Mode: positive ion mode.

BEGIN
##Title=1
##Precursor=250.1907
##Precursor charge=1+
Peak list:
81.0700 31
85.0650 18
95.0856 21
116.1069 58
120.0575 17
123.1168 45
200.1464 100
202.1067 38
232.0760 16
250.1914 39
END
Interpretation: Low-mass fragments fit 95.0856 C7H11+, 81.0700 C6H9+. No confident formula. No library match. RT 2.5 min.

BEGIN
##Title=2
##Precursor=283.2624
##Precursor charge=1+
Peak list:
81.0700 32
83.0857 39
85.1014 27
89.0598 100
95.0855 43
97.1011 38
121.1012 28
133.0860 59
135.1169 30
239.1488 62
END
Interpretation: Likely formula C18H34O2 ([M+H]+, ion C18H35O2+). (p = 0.88). RT 2.2 min.
Peak formulas, by exact mass: 81.0700: C6H9+ | 83.0857: C6H11+ | 85.1014: C6H13+ | 95.0855: C7H11+ | 97.1011: C7H13+

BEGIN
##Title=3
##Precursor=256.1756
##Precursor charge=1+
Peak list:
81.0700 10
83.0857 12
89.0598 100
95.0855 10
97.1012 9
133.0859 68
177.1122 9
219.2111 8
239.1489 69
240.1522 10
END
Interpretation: Tentatively pentaethylene glycol, OCCOCCOCCOCCOCCO (C10H22O6, [M+NH4]+). (p = 0.52). RT 2.2 min.
Structure candidates for C10H22O6 [M+NH4]+, most likely first: pentaethylene glycol, OCCOCCOCCOCCOCCO (0.52) | none of these (0.48)
Peak formulas, by exact mass: 81.0700: C6H9+ | 83.0857: C6H11+ | 89.0598: C4H9O2+ | 95.0855: C7H11+ | 97.1012: C7H13+ | 133.0859: C6H13O3+ | 177.1122: C8H17O4+ (C2H9NO2 lost) | 239.1489: C10H23O6+ (NH3 lost)

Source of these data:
Listed for the study as a whole: Homo sapiens, Propionibacterium acnes
Mass spectrometer: Q Exactive
Preparation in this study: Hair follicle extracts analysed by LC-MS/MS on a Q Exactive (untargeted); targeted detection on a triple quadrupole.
Data set: hair follicles propimycin detection
Keywords: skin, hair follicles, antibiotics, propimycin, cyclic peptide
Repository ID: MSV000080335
